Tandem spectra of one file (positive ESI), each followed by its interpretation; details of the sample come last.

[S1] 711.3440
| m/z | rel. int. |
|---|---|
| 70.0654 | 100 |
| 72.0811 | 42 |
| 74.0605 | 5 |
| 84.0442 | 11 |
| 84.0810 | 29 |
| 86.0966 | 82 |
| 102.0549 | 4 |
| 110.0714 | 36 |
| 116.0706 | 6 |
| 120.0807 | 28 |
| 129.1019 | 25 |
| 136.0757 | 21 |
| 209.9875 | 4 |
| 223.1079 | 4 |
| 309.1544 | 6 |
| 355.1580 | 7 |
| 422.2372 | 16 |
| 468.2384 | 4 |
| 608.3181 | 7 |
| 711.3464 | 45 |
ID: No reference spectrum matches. No confident formula. Fragments with one fitting formula: 136.0757 C8H10NO+, 120.0807 C8H10N+, 116.0706 C5H10NO2+, 110.0714 C5H8N3+, 86.0966 C5H12N+, 84.0810 C5H10N+, 84.0442 C4H6NO+, 74.0605 C3H8NO+, 72.0811 C4H10N+, 70.0654 C4H8N+. Eluted at 186 s.

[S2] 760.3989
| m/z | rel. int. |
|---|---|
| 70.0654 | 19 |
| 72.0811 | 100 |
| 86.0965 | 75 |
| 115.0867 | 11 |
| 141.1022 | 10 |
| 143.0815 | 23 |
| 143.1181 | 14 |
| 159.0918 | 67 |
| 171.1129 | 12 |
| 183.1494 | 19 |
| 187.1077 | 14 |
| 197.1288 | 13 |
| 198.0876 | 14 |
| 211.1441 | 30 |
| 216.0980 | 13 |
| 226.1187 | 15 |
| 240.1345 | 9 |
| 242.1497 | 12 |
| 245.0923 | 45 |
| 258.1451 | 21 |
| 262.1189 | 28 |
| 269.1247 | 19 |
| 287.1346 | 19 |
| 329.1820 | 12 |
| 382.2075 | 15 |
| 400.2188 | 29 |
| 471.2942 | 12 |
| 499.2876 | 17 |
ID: Ion C35H54N9O10+, likely [M+H]+ of C35H53N9O10; structure open. Likely class: Polypeptides. Estimated probability 0.76. Eluted at 189 s.
Peaks: m/z 70.0654 C4H8N+; m/z 72.0811 C4H10N+; m/z 86.0965 C5H12N+; m/z 115.0867 C5H11N2O+; m/z 141.1022 C7H13N2O+; m/z 143.0815 C6H11N2O2+; m/z 143.1181 C7H15N2O+; m/z 159.0918 C10H11N2+; m/z 171.1129 C8H15N2O2+; m/z 183.1494 C10H19N2O+; m/z 187.1077 C8H15N2O3+; m/z 197.1288 C10H17N2O2+; m/z 198.0876 C8H12N3O3+; m/z 211.1441 C11H19N2O2+; m/z 216.0980 C8H14N3O4+; m/z 226.1187 C10H16N3O3+; m/z 240.1345 C11H18N3O3+; m/z 242.1497 C11H20N3O3+; m/z 245.0923 C13H13N2O3+; m/z 262.1189 C13H16N3O3+; m/z 499.2876 C22H39N6O7+

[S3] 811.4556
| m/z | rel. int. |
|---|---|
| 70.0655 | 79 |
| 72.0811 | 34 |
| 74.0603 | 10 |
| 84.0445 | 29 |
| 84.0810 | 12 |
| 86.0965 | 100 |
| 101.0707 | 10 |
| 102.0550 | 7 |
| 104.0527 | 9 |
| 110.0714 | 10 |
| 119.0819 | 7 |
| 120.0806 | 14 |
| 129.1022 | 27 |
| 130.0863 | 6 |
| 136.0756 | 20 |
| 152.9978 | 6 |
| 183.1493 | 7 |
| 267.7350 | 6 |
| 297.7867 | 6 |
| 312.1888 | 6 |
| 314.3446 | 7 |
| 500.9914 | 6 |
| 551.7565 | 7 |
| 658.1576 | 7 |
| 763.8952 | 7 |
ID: Best ion formula, uncertain: C37H63N8O12+. Another ion of the same compound would help confirm this. Estimated probability 0.66. Eluted at 189 s.
Peaks: m/z 70.0655 C4H8N+; m/z 72.0811 C4H10N+; m/z 74.0603 C3H8NO+; m/z 84.0445 C4H6NO+; m/z 84.0810 C5H10N+; m/z 86.0965 C5H12N+; m/z 101.0707 C4H9N2O+; m/z 102.0550 C4H8NO2+; m/z 110.0714 C5H8N3+; m/z 119.0819 C4H11N2O2+; m/z 120.0806 C8H10N+; m/z 129.1022 C6H13N2O+; m/z 130.0863 C6H12NO2+; m/z 136.0756 C8H10NO+; m/z 183.1493 C10H19N2O+

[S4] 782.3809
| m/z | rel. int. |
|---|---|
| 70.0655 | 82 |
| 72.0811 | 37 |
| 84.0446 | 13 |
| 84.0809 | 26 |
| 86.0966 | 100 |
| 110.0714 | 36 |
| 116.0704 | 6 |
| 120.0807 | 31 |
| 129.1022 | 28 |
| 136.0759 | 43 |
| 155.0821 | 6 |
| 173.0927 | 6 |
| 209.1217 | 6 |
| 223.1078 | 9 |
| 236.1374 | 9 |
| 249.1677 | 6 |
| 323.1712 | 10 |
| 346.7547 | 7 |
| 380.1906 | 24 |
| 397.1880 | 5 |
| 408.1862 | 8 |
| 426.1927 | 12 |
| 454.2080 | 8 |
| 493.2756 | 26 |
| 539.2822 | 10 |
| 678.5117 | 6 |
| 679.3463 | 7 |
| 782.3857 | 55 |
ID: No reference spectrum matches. No confident formula. Fragments with one fitting formula: 136.0759 C8H10NO+, 129.1022 C6H13N2O+, 120.0807 C8H10N+, 116.0704 C5H10NO2+, 110.0714 C5H8N3+, 86.0966 C5H12N+, 84.0809 C5H10N+, 84.0446 C4H6NO+, 72.0811 C4H10N+, 70.0655 C4H8N+. Eluted at 190 s.

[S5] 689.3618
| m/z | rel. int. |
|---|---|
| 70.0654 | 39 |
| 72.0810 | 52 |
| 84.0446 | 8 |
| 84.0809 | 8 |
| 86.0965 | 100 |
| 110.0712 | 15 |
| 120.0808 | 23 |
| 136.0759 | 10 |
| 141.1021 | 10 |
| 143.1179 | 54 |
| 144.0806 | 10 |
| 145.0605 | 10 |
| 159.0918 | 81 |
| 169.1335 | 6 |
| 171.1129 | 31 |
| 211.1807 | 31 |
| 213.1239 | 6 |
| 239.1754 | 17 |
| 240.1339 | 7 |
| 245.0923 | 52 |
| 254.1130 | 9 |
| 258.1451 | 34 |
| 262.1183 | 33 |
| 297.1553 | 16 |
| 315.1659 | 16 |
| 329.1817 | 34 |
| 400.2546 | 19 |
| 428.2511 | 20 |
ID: Best ion formula, uncertain: C32H49N8O9+. Estimated probability 0.59. Eluted at 186 s.
Peaks: m/z 70.0654 C4H8N+; m/z 72.0810 C4H10N+; m/z 84.0446 C4H6NO+; m/z 84.0809 C5H10N+; m/z 86.0965 C5H12N+; m/z 110.0712 C5H8N3+; m/z 120.0808 C8H10N+; m/z 136.0759 C8H10NO+; m/z 141.1021 C7H13N2O+; m/z 143.1179 C7H15N2O+; m/z 144.0806 C10H10N+; m/z 145.0605 C5H9N2O3+; m/z 159.0918 C10H11N2+; m/z 169.1335 C9H17N2O+; m/z 171.1129 C8H15N2O2+; m/z 211.1807 C12H23N2O+; m/z 213.1239 C10H17N2O3+; m/z 239.1754 C13H23N2O2+; m/z 240.1339 C11H18N3O3+; m/z 245.0923 C13H13N2O3+; m/z 254.1130 C11H16N3O4+; m/z 262.1183 C13H16N3O3+; m/z 428.2511 C19H34N5O6+

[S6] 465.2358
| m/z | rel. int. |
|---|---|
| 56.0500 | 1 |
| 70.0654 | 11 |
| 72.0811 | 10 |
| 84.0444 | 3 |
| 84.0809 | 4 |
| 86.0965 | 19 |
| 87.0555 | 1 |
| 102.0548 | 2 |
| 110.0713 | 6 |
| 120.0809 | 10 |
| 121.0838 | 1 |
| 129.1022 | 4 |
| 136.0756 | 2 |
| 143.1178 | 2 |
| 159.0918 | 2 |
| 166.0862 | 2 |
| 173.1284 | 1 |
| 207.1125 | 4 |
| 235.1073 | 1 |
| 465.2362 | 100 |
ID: Best ion formula, uncertain: C22H33N4O7+. Another ion of the same compound would help confirm this. Estimated probability 0.59. Eluted at 193 s.
Peaks: m/z 56.0500 C3H6N+; m/z 70.0654 C4H8N+; m/z 72.0811 C4H10N+; m/z 84.0444 C4H6NO+; m/z 84.0809 C5H10N+; m/z 86.0965 C5H12N+; m/z 87.0555 C3H7N2O+; m/z 102.0548 C4H8NO2+; m/z 110.0713 C5H8N3+; m/z 120.0809 C8H10N+; m/z 129.1022 C6H13N2O+; m/z 136.0756 C8H10NO+; m/z 143.1178 C7H15N2O+; m/z 159.0918 C10H11N2+; m/z 166.0862 C9H12NO2+; m/z 173.1284 C8H17N2O2+; m/z 207.1125 C11H15N2O2+; m/z 235.1073 C12H15N2O3+; m/z 465.2362 C22H33N4O7+ precursor

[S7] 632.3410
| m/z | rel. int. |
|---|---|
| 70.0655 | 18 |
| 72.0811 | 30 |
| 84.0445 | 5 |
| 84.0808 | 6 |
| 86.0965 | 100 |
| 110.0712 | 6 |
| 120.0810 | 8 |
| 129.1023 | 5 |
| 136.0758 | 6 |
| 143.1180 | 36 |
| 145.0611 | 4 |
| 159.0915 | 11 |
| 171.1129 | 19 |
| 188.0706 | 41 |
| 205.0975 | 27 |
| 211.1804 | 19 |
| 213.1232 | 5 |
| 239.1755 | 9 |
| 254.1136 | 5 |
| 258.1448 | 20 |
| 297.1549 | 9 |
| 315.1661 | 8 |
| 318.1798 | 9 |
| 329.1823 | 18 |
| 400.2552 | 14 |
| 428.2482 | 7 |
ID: Best ion formula, uncertain: C30H46N7O8+. Estimated probability 0.59. Eluted at 193 s.
Peaks: m/z 70.0655 C4H8N+; m/z 72.0811 C4H10N+; m/z 84.0445 C4H6NO+; m/z 84.0808 C5H10N+; m/z 86.0965 C5H12N+; m/z 110.0712 C5H8N3+; m/z 120.0810 C8H10N+; m/z 129.1023 C6H13N2O+; m/z 136.0758 C8H10NO+; m/z 143.1180 C7H15N2O+; m/z 145.0611 C5H9N2O3+; m/z 159.0915 C10H11N2+; m/z 171.1129 C8H15N2O2+; m/z 188.0706 C11H10NO2+; m/z 205.0975 C11H13N2O2+; m/z 211.1804 C12H23N2O+; m/z 213.1232 C10H17N2O3+; m/z 239.1755 C13H23N2O2+; m/z 254.1136 C11H16N3O4+; m/z 258.1448 C11H20N3O4+; m/z 315.1661 C13H23N4O5+; m/z 329.1823 C14H25N4O5+; m/z 400.2552 C18H34N5O5+; m/z 428.2482 C14H34N7O8+

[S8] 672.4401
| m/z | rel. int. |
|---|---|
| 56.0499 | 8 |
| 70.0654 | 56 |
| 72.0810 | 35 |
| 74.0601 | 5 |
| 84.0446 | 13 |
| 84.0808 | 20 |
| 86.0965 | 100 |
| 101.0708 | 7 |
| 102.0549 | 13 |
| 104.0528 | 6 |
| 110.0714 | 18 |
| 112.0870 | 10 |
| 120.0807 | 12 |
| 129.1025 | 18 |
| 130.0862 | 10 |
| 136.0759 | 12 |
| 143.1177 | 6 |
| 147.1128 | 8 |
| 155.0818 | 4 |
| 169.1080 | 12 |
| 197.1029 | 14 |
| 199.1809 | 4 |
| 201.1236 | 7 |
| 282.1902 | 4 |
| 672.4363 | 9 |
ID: Best ion formula, uncertain: C30H58N9O8+. A better scan would help confirm this. Estimated probability 0.87. Eluted at 189 s.
Peaks: m/z 56.0499 C3H6N+; m/z 70.0654 C4H8N+; m/z 72.0810 C4H10N+; m/z 74.0601 C3H8NO+; m/z 84.0446 C4H6NO+; m/z 84.0808 C5H10N+; m/z 86.0965 C5H12N+; m/z 101.0708 C4H9N2O+; m/z 102.0549 C4H8NO2+; m/z 110.0714 C5H8N3+; m/z 112.0870 C5H10N3+; m/z 120.0807 C8H10N+; m/z 129.1025 C6H13N2O+; m/z 130.0862 C6H12NO2+; m/z 136.0759 C8H10NO+; m/z 143.1177 C7H15N2O+; m/z 147.1128 C6H15N2O2+; m/z 155.0818 C7H11N2O2+; m/z 169.1080 C7H13N4O+; m/z 199.1809 C11H23N2O+; m/z 201.1236 C9H17N2O3+; m/z 282.1902 C12H28NO6+; m/z 672.4363 C30H58N9O8+ precursor

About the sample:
Organism or sample type: Mus musculus
Acquired on: Q Exactive
Material: colon
Method: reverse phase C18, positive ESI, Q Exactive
Extract: methanol-water (1:1)
Study: ABX 3D Mouse Plates 1-16
Repository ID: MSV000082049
